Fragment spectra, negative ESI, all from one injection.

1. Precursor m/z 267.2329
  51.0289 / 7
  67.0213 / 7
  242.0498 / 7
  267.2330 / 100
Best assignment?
Best ion formula, uncertain: C17H31O2-. This scan alone may not settle the call. It comes off at 17.8 min. Collision energy 30.

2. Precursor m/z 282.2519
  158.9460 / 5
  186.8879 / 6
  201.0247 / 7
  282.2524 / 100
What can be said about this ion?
Best ion formula, uncertain: C18H33O2-. What was isolated is the M+1 isotope of that ion. It comes off at 17.8 min. Collision energy 30.

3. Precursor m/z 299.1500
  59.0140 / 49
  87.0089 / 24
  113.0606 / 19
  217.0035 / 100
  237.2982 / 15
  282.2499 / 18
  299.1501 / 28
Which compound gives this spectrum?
Composition C15H23O6-; not identified further. This ion alone may not settle the call. The spectrum may be mixed. It comes off at 17.8 min. Collision energy 30.

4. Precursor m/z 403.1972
  57.0348 / 35 = C3H5O-
  59.0139 / 100 = C2H3O2-
  87.0088 / 41 = C3H3O3-
  93.7226 / 27
  111.6372 / 26
  118.2002 / 27
Annotation?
Composition C19H31O9-; not identified further. The spectrum may be mixed. It comes off at 17.8 min. Collision energy 30.

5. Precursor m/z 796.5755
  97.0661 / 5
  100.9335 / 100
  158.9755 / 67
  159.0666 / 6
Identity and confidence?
Unassigned. It comes off at 17.8 min. Collision energy 30.

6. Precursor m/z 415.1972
  59.0139 / 100 = C2H3O2-
  61.9346 / 17
  79.4365 / 16
  98.6682 / 18
  304.1108 / 19
Best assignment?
Composition C20H31O9-; not identified further. This scan alone may not settle the call. The spectrum may be mixed. It comes off at 17.8 min. Collision energy 30.

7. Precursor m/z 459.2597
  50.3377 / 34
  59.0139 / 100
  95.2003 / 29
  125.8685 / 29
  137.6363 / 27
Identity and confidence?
Best ion formula, uncertain: C23H39O9-. This scan alone may not settle the call. Some main peaks are unassigned, so the spectrum may be mixed. The spectrum may be mixed. It comes off at 17.8 min. Collision energy 30.

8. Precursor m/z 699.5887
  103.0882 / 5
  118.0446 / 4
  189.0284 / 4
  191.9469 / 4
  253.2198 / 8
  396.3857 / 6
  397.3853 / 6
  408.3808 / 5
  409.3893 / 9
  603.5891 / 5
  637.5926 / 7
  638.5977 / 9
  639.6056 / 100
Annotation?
Likely inorganic or metal-containing ion. This scan alone may not settle the call. It comes off at 17.8 min. Collision energy 30.

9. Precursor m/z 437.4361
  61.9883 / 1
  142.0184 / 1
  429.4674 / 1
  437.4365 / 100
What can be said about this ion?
Best ion formula, uncertain: C29H57O2-. This scan alone may not settle the call. It comes off at 17.8 min. Collision energy 30.

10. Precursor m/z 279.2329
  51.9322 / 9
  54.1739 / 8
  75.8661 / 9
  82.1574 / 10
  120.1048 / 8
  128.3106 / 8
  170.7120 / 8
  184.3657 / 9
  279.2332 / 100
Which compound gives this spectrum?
Composition C18H31O2-; not identified further. May be an in-source fragment. It comes off at 17.8 min. Collision energy 30.

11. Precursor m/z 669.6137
  151.8426 / 9
  158.9752 / 10
  245.0476 / 10
  259.2892 / 10
  339.3361 / 10
  365.3597 / 17
  366.3618 / 18
  427.3981 / 11
  469.0283 / 9
  495.5507 / 11 = C34H71O-
  607.6027 / 11
  608.5841 / 19
  609.5953 / 100 = C38H77N2O3- (C2H4O2 lost)
  669.6236 / 37
Annotation?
Best ion formula, uncertain: C40H81N2O5-. This ion alone may not settle the call. The spectrum may be mixed. It comes off at 17.8 min. Collision energy 30.

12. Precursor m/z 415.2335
  54.2933 / 24
  59.0138 / 100 = C2H3O2-
  87.0087 / 32 = C3H3O3-
  235.3778 / 21
  248.2506 / 21
Which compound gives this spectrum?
Best ion formula, uncertain: C21H35O8-. The spectrum may be mixed. It comes off at 17.8 min. Collision energy 30.

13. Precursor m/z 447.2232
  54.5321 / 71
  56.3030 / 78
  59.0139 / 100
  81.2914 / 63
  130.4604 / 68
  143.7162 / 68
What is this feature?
Composition C21H35O10-; not identified further. This scan alone may not settle the call. Some main peaks are unassigned, so the spectrum may be mixed. It comes off at 17.8 min. Collision energy 30.

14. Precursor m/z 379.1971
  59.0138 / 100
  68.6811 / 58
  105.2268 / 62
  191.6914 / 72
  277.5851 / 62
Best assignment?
Composition C17H31O9-; not identified further. This ion alone may not settle the call. Some main peaks are unassigned, so the spectrum may be mixed. It comes off at 17.8 min. Collision energy 30.

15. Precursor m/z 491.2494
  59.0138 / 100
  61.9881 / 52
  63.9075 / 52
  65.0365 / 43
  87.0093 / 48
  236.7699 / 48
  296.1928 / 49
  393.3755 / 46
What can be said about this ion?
Best ion formula, uncertain: C23H39O11-. This ion alone may not settle the call. Some main peaks are unassigned, so the spectrum may be mixed. The spectrum may be mixed. It comes off at 17.8 min. Collision energy 30.

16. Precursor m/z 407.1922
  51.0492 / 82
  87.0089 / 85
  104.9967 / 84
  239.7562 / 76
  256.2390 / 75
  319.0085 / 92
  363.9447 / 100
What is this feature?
Best ion formula, uncertain: C18H31O10-. This scan alone may not settle the call. Some main peaks are unassigned, so the spectrum may be mixed. It comes off at 17.8 min. Collision energy 30.

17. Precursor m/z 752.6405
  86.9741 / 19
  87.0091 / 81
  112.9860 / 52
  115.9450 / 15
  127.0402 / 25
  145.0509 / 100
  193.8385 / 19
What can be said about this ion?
Unassigned. It comes off at 17.8 min. Collision energy 30.

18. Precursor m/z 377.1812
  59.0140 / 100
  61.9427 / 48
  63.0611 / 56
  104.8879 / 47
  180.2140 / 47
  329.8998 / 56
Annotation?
Best ion formula, uncertain: C17H29O9-. Some main peaks are unassigned, so the spectrum may be mixed. The spectrum may be mixed. It comes off at 17.8 min. Collision energy 30.

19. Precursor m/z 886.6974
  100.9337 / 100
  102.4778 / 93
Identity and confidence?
Composition C50H96NO11-; not identified further. This scan alone may not settle the call. Some main peaks are unassigned, so the spectrum may be mixed. It comes off at 17.8 min. Collision energy 30.

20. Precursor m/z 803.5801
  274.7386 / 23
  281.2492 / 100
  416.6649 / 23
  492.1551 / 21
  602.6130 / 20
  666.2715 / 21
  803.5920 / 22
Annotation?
Best ion formula, uncertain: C44H84O10P-. It comes off at 17.8 min. Collision energy 30.

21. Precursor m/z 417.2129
  59.0139 / 100 = C2H3O2-
  72.1542 / 11
  136.4111 / 10
  383.8044 / 11
Best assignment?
Composition C20H33O9-; not identified further. This scan alone may not settle the call. The spectrum may be mixed. It comes off at 17.8 min. Collision energy 30.

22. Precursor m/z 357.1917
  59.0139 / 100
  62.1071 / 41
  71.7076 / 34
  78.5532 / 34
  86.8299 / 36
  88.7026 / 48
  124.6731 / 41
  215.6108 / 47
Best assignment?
Best ion formula, uncertain: C18H29O7-. This scan alone may not settle the call. Some main peaks are unassigned, so the spectrum may be mixed. It comes off at 17.8 min. Collision energy 30.

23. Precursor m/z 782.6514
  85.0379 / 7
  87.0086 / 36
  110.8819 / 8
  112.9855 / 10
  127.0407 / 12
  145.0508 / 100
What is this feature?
Unassigned. It comes off at 17.8 min. Collision energy 30.

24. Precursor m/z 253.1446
  58.6145 / 24
  153.1243 / 28
  209.1551 / 100 = C13H21O2- (CO2 lost)
What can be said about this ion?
Ion C14H21O4-, likely [M-H]- of C14H22O4; structure open. This scan alone may not settle the call. The spectrum may be mixed. It comes off at 17.8 min. Collision energy 30.
Ranked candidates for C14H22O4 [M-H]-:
- C=C1C(=O)OC(CCCCCCCC)C1C(=O)O, p=0.23
- 4-methyl-2-octyl-5-oxo-2H-furan-3-carboxylic acid, CCCCCCCCC1OC(=O)C(C)=C1C(=O)O, p=0.04
- none of these, p=0.73

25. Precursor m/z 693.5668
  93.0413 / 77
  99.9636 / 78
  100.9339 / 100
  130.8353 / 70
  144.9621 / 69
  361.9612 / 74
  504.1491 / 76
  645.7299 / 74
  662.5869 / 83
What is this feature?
Likely inorganic or metal-containing ion. It comes off at 17.8 min. Collision energy 30.

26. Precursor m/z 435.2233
  59.0140 / 100 = C2H3O2-
  169.8181 / 45
  180.0480 / 52
  255.2328 / 54 = C16H31O2-
Annotation?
Best ion formula, uncertain: C20H35O10-. This scan alone may not settle the call. It comes off at 17.8 min. Collision energy 30.

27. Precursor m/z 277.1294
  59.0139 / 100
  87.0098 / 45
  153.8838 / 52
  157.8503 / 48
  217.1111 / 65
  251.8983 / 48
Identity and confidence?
Composition C12H21O7-; not identified further. This ion alone may not settle the call. The spectrum may be mixed. It comes off at 17.8 min. Collision energy 30.

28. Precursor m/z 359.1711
  56.7587 / 16
  59.0138 / 100 = C2H3O2-
  61.2176 / 15
  67.0286 / 14
  68.3869 / 14
  87.0088 / 19 = C3H3O3-
Best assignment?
Best ion formula, uncertain: C17H27O8-. It comes off at 17.8 min. Collision energy 30.

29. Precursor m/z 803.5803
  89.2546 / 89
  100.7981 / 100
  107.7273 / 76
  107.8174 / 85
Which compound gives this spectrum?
Best ion formula, uncertain: C44H84O10P-. This scan alone may not settle the call. Some main peaks are unassigned, so the spectrum may be mixed. It comes off at 17.8 min. Collision energy 30.

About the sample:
Sample origin: Caenorhabditis elegans
Acquired on: Thermo Orbitrap ID-X Tribrid
Preparation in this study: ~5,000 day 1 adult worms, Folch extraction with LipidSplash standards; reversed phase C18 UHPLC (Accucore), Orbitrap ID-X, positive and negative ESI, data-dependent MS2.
This injection: medium: NGM plates with OP50, 51 mM NaCl; time: day 1 adult; genotype: osm-8(dr170) mutant; material: whole worms (day 1 adults); method: negative mode lipidomics, C18
Study: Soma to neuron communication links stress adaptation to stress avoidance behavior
